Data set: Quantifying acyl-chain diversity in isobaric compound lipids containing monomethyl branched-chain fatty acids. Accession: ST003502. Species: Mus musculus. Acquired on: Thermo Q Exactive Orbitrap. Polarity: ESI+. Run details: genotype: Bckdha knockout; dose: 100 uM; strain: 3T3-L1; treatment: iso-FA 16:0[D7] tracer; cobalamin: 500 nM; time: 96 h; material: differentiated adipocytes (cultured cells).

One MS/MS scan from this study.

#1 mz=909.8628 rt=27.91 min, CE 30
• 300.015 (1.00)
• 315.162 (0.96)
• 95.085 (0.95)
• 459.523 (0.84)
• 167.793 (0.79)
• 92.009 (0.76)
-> Tentative composition C56H113N2O6+. This ion alone may not settle the call.
